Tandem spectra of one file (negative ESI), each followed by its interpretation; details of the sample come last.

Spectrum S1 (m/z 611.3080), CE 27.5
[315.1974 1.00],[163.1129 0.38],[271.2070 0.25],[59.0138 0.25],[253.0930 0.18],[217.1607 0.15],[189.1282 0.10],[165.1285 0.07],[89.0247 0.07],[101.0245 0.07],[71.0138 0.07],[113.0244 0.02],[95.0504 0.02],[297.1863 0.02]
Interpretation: Ion C31H47O12-, likely [M+HCOO]- of C30H46O10; structure open.

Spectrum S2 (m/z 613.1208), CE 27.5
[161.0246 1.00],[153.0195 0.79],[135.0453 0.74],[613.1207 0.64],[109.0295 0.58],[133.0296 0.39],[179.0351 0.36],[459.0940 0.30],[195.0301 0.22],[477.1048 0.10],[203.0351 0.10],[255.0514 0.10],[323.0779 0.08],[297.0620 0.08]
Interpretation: Fragments: 161.0246 C9H5O3-, 153.0195 C7H5O4-, 135.0453 C8H7O2-, 109.0295 C6H5O2-. Ion C29H25O15-, likely [M-H]- of C29H26O15; structure open.
Candidates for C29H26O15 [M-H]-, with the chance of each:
  0.07 O=C(O)C=CC(=O)OC1(C(=O)O)CC(OC(=O)C=Cc2ccc(O)c(O)c2)C(O)C(OC(=O)C=Cc2ccc(O)c(O)c2)C1
  0.05 CC(=O)C(=O)C(=O)OC1(C(=O)O)CC(OC(=O)C=Cc2ccc(O)c(O)c2)C(O)C(OC(=O)C=Cc2ccc(O)c(O)c2)C1
  0.04 O=C(O)C=CC(=O)OC1CC(OC(=O)C=Cc2ccc(O)c(O)c2)(C(=O)O)CC(OC(=O)C=Cc2ccc(O)c(O)c2)C1O
  0.04 O=C(O)C=CC(=O)OC1C(O)CC(OC(=O)C=Cc2ccc(O)c(O)c2)(C(=O)O)CC1OC(=O)C=Cc1ccc(O)c(O)c1
  0.80 other

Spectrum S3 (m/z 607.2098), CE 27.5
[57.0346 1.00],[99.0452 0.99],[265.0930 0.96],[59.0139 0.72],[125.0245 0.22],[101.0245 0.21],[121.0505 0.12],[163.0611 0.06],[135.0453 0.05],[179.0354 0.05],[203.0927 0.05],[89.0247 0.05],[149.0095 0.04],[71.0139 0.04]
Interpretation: Small ions: 125.0245 C6H5O3-, 121.0505 C4H9O4-, 101.0245 C4H5O3-, 99.0452 C5H7O2-, 59.0139 C2H3O2-, 57.0346 C3H5O-. Formula candidates: C23H35N4O15- 0.10. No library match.

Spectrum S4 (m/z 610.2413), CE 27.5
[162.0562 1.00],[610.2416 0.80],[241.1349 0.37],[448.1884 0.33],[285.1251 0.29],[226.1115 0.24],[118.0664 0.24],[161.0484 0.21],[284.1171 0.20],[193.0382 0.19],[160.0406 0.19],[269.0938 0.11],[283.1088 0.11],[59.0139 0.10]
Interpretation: Mass differences fit C6H10O5 to 448.1884. Small ions: 118.0664 C8H8N-, 59.0139 C2H3O2-. No formula scored well. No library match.

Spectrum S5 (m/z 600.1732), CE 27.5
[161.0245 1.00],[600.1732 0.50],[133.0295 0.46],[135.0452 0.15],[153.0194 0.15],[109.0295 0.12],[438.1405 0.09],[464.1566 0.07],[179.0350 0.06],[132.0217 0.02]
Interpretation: Best ion formula, uncertain: C29H30NO13-.

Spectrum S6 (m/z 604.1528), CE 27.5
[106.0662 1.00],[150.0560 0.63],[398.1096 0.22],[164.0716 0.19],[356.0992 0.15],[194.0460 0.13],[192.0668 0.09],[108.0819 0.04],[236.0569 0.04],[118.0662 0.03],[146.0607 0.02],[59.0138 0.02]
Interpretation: Formula candidates: C24H30NO17- 0.79; C25H34NO12S2- 0.12. Top candidate: [M-H]- of C24H31NO17. Assuming C24H30NO17-: main product ions: 150.0560 C8H8NO2-, 106.0662 C7H8N-. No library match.

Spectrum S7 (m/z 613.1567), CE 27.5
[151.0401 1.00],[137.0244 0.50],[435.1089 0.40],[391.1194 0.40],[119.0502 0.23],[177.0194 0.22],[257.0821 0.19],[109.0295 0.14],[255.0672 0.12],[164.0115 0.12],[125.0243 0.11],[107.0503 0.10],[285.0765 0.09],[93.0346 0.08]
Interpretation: Peaks explained: 151.0401 C8H7O3-, 137.0244 C7H5O3-. Best ion formula, uncertain: C30H29O14-.

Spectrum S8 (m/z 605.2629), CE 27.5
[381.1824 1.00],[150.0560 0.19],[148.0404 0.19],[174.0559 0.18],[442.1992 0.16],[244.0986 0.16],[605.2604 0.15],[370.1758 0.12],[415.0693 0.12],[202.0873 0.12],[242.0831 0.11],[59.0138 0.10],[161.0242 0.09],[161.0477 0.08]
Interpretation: Small ions: 59.0138 C2H3O2-. No formula scored well. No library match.

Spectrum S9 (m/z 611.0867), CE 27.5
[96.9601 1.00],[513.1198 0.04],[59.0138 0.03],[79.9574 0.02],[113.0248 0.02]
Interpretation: Formula candidates: C29H23O13S- 0.10. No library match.

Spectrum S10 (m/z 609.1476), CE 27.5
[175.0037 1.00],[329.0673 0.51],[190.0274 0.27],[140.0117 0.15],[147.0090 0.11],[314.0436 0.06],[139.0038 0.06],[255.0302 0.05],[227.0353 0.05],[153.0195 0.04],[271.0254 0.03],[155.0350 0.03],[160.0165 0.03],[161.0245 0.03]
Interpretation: Formula candidates: C27H29O16- 0.54. Top candidate: [M-H]- of C27H30O16. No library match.

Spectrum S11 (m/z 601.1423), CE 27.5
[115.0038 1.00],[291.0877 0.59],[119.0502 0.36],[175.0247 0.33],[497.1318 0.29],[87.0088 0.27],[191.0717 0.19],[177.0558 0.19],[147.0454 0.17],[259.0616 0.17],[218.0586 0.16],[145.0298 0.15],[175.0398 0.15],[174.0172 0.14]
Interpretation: Formula candidates: C25H29O17- 0.66. Top candidate: [M-H]- of C25H30O17. Assuming C25H29O17-: fragments: 291.0877 C15H15O6-, 175.0247 C6H7O6-, 119.0502 C8H7O-, 115.0038 C4H3O4-. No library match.

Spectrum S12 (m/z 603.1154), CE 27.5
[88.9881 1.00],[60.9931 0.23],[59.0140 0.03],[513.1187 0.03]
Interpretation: Formula candidates: C31H23O13- 0.43; C19H27N2O20- 0.26. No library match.

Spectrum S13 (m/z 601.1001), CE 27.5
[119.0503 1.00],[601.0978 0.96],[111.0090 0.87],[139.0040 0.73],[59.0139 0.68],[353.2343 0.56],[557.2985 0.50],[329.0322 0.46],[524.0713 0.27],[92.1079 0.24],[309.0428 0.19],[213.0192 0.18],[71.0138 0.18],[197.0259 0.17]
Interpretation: Small ions: 111.0090 C5H3O3-, 71.0138 C3H3O2-, 59.0139 C2H3O2-. No formula scored well. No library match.

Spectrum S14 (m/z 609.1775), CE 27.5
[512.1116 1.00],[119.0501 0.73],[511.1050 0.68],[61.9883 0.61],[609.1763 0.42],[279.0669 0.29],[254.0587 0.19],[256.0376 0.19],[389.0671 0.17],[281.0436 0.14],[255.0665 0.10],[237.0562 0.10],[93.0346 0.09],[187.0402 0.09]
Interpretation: Small ions: 93.0346 C6H5O-. Formula candidates: C36H25N4O6- 0.12. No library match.

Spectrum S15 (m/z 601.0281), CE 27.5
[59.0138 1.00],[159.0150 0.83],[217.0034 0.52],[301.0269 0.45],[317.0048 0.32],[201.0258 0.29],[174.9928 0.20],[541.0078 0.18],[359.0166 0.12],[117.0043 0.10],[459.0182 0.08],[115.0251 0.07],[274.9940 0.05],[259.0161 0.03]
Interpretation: Mass differences fit C2H4O2 to 541.0078. Small ions: 59.0138 C2H3O2-. No formula scored well. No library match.

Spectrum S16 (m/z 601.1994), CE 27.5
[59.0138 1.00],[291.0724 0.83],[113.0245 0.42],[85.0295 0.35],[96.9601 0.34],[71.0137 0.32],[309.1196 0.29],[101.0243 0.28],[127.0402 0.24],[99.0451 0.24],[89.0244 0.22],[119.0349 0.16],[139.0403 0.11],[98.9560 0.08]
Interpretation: Small ions: 127.0402 C6H7O3-, 113.0245 C5H5O3-, 101.0243 C4H5O3-, 99.0451 C5H7O2-, 89.0244 C3H5O3-, 85.0295 C4H5O2-, 71.0137 C3H3O2-, 59.0138 C2H3O2-. Often a marker: 113.0245 (hexuronic acid or hexose fragment), 89.0244 (lactate); isomers are possible. Formula candidates: C23H37O18- 0.84. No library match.

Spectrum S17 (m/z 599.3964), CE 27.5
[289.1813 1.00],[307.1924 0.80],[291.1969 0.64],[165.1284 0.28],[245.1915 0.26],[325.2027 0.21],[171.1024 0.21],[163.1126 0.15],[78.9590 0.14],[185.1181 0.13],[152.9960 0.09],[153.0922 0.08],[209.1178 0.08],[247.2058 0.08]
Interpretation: Best ion formula, uncertain: C36H55O7-.

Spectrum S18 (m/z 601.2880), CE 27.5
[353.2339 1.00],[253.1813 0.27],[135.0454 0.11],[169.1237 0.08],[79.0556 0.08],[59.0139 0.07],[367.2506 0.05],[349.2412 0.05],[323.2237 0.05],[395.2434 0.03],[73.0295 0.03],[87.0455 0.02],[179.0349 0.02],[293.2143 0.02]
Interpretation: Small ions: 169.1237 C10H17O2-, 79.0556 C6H7-, 59.0139 C2H3O2-. Formula candidates: C30H41N4O9- 0.16. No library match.

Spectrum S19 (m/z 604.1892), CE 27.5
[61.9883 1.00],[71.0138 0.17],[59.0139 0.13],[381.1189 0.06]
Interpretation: Formula candidates: C25H34NO16- 0.79; C26H38NO11S2- 0.17. Assuming C25H34NO16-: peaks explained: 71.0138 C3H3O2-, 59.0139 C2H3O2-. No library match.

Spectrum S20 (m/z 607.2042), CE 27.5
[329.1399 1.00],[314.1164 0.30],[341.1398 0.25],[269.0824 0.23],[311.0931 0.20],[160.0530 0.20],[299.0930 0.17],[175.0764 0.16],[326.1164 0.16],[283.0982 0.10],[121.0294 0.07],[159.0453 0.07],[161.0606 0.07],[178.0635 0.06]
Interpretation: Ion C29H35O14-, likely [M-H]- of C29H36O14; structure open.

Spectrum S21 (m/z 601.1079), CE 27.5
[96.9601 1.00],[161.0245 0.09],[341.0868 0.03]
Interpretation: Likely inorganic or metal-containing ion.

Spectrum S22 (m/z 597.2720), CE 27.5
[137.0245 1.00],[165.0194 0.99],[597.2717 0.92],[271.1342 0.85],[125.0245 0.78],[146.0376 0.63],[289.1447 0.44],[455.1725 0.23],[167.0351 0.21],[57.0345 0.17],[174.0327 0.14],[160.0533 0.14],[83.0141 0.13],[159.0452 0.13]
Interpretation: Small ions: 125.0245 C6H5O3-, 83.0141 C4H3O2-, 57.0345 C3H5O-. Formula candidates: C34H37N4O6- 0.33; C33H41O10- 0.13. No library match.

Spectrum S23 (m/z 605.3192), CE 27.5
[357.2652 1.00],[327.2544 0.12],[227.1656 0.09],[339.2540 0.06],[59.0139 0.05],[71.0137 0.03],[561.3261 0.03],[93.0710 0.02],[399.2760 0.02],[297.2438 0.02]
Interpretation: Peaks explained: 357.2652 C20H37O5-, 339.2540 C20H35O4-, 327.2544 C19H35O4-, 227.1656 C13H23O3-, 59.0139 C2H3O2-. Ion C29H49O13-, likely [M-H]- of C29H50O13; structure open.

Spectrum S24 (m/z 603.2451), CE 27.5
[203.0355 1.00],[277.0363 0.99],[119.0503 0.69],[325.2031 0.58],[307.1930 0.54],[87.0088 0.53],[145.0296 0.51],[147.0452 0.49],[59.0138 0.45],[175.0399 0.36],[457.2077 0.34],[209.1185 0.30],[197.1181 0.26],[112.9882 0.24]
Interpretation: Main product ions: 325.2031 C18H29O5-, 277.0363 C13H9O7-, 203.0355 C11H7O4-, 145.0296 C9H5O2-, 119.0503 C8H7O-, 87.0088 C3H3O3-. Best ion formula, uncertain: C31H39O12-.

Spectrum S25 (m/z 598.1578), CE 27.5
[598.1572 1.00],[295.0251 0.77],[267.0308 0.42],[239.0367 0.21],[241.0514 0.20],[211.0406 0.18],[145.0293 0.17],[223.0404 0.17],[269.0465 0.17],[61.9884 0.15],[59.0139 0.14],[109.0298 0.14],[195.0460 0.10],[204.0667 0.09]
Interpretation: Small ions: 109.0298 C6H5O2-, 59.0139 C2H3O2-. No formula scored well. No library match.

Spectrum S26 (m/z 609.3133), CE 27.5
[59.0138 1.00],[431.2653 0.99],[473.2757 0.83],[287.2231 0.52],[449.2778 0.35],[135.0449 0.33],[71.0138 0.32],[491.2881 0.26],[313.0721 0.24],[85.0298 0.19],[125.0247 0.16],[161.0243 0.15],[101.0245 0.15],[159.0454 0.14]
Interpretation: Best ion formula, uncertain: C28H49O14-.

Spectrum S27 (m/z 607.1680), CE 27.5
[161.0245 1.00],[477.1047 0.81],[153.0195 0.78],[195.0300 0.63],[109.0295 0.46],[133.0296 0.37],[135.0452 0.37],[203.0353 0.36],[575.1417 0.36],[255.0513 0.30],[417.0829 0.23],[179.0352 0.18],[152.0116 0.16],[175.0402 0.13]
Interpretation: Mass differences fit CH4O to 575.1417. Best ion formula, uncertain: C28H31O15-.

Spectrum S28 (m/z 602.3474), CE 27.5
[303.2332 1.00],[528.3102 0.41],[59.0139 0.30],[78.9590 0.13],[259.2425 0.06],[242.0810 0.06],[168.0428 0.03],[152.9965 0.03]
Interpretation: Likely the lipid LPC 20:4 (C28H50NO7P, [M+CH3COO]-).

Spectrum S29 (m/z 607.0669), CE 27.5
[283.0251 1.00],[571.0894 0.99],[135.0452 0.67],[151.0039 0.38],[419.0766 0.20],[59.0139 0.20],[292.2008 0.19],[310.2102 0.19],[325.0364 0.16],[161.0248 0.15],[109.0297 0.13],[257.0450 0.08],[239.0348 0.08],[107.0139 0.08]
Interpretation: Mass differences fit HCl to 571.0894. Small ions: 109.0297 C6H5O2-, 59.0139 C2H3O2-. No formula scored well. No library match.

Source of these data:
Source given for the study: Alsophila spinulosa
Instrument: Q Exactive
Data set: Reference metabolome of Alsophila spinulosa, several tissues, redundant spectra removed
